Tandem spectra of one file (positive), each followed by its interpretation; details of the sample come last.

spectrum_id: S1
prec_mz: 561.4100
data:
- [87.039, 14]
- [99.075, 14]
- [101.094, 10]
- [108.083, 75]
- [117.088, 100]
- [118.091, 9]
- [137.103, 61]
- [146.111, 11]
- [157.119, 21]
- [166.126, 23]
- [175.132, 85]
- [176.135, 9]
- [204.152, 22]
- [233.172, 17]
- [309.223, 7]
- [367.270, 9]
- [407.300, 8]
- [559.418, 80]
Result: Best ion formula, uncertain: C34H57O6+. A better scan would help confirm this. Some main peaks are unassigned, so the spectrum may be mixed. RT 319 s.

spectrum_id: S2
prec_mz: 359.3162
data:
- [75.039, 7]
- [81.065, 24]
- [83.081, 23]
- [85.095, 9]
- [95.081, 14]
- [97.097, 13]
- [109.097, 13]
- [123.114, 19]
- [137.133, 8, "C10H17+"]
- [193.193, 6, "C14H25+"]
- [249.260, 15]
- [267.268, 77, "C18H35O+ (loss of C3H8O3)"]
- [268.273, 24]
- [285.277, 7, "C18H37O2+ (loss of C3H6O2)"]
- [341.305, 100, "C21H41O3+ (loss of H2O)"]
- [342.306, 11]
- [343.324, 6]
- [359.312, 6, "precursor"]
Result: Ion C21H43O4+, likely [M+H]+ of C21H42O4; structure open. A better scan would help confirm this. (p = 0.87). RT 335 s.

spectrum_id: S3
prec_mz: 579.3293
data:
- [180.988, 41, "C4H6O6P+"]
- [216.987, 9, "C7H6O6P+"]
- [219.004, 8, "C7H8O6P+"]
- [234.999, 24]
- [237.052, 19]
- [244.983, 11, "C8H6O7P+"]
- [262.995, 100]
- [263.998, 10]
- [293.115, 10]
- [319.058, 29]
- [349.177, 6, "C16H30O6P+"]
- [375.123, 16]
- [393.131, 18, "C16H26O9P+"]
- [449.194, 48, "C20H34O9P+"]
- [450.198, 10]
- [505.257, 27, "C24H42O9P+ (loss of C4H10O)"]
- [523.267, 15, "C24H44O10P+ (loss of C4H8)"]
- [579.330, 37, "precursor"]
Result: Best ion formula, uncertain: C28H52O10P+. This ion alone may not settle the call. (p = 0.65). RT 319 s.

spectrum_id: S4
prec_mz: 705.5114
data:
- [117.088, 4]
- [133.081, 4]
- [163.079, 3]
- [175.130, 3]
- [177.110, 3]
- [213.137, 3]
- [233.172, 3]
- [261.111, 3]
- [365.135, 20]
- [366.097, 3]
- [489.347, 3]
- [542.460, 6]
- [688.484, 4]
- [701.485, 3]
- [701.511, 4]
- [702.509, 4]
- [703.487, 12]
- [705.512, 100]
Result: Best ion formula, uncertain: C36H74NaO11+. This ion alone may not settle the call. RT 338 s.

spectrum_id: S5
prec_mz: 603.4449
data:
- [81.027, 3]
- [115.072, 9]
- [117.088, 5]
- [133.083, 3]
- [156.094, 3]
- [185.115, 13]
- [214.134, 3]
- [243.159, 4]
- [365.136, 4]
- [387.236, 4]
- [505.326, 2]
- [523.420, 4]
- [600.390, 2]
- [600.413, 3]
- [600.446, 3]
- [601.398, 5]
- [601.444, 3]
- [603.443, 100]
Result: Ion formula C31H64NaO9+; adduct and structure open. This ion alone may not settle the call. RT 330 s.

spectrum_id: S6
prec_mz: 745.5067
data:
- [133.085, 1, "C6H13O3+"]
- [309.281, 1, "C20H37O2+"]
- [310.282, 1]
- [731.510, 1]
- [743.433, 1]
- [743.525, 1]
- [745.507, 100, "precursor"]
Result: Best ion formula, uncertain: C38H74NaO12+. (p = 0.61). RT 328 s.
Possible structures for C38H74O12 [M+Na]+ (probability): CCCCCCCCC=CCCCCCCCC(=O)OCCOCCOCCOCCOCCOCCOCCOCCOCCOCCO (in silico) (0.13); none of these (0.87)

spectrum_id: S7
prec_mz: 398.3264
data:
- [95.081, 2]
- [105.059, 2]
- [124.075, 2]
- [140.068, 3]
- [147.110, 2]
- [154.082, 2]
- [265.248, 2]
- [336.289, 2]
- [350.187, 3]
- [350.310, 3]
- [351.305, 2]
- [362.299, 2]
- [380.316, 100, "C23H42NO3+ (loss of H2O)"]
- [381.320, 21]
- [382.320, 2]
- [382.341, 2]
- [396.369, 4]
- [398.327, 35, "precursor"]
Result: Best ion formula, uncertain: C23H44NO4+. A better scan would help confirm this. (p = 0.80). RT 327 s.

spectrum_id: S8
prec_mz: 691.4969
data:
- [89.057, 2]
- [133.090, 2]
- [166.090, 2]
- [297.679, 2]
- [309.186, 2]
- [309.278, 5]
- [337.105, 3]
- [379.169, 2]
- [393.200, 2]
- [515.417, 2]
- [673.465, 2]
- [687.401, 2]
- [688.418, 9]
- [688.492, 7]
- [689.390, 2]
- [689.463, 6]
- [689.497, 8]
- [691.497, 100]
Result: Best ion formula, uncertain: C35H72NaO11+. This ion alone may not settle the call. RT 328 s.

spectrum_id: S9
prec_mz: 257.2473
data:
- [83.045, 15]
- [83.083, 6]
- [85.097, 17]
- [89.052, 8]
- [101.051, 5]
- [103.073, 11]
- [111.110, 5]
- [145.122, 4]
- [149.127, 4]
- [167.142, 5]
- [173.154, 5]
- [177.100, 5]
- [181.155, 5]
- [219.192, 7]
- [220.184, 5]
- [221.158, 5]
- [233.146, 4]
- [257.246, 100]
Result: Best ion formula, uncertain: C16H33O2+. RT 327 s.

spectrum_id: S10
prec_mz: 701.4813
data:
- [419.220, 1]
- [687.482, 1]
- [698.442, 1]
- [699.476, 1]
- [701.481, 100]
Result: Best ion formula, uncertain: C36H70NaO11+. A better scan would help confirm this. RT 329 s.

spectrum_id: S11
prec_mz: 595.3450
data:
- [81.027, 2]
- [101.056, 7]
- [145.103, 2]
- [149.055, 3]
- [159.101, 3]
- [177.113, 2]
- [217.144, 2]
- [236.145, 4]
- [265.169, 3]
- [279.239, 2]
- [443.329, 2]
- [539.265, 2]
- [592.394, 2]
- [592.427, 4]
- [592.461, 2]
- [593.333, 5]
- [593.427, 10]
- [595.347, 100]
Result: Best ion formula, uncertain: C30H52NaO10+. This ion alone may not settle the call. RT 337 s.

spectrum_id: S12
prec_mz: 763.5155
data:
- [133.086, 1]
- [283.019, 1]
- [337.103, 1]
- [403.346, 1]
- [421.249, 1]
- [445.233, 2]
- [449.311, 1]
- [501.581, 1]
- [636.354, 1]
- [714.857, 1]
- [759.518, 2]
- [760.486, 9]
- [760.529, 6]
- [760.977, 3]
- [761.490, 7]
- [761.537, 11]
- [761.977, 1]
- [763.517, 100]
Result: Best ion formula, uncertain: C42H77NaO8P+. This ion alone may not settle the call. RT 324 s.

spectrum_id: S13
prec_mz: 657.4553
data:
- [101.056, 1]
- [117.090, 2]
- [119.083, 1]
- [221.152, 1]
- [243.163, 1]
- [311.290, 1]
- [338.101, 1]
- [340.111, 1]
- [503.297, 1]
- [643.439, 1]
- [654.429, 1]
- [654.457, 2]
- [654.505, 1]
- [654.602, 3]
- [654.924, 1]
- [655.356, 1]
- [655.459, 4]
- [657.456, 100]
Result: Best ion formula, uncertain: C34H66NaO10+. The call may need more than this one scan. RT 330 s.

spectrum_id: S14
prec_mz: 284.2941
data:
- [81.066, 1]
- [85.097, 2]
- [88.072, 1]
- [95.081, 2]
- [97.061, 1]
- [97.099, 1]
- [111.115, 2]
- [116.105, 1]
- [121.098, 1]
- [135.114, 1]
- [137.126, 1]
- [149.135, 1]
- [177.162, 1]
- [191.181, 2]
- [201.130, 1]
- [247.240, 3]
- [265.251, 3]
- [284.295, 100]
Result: Best ion formula, uncertain: C18H38NO+. RT 331 s.

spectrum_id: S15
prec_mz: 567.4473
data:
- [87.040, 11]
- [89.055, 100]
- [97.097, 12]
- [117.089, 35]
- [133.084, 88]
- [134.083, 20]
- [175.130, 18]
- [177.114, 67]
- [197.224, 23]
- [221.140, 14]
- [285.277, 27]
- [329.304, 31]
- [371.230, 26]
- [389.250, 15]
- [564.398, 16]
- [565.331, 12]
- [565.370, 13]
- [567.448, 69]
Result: Ion formula C30H63O9+; adduct and structure open. A better scan would help confirm this. RT 318 s.

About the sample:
Source: Homo sapiens
Instrument: maXis
Clinical group: healthy
Material: skin
Project: DrugMetabolism
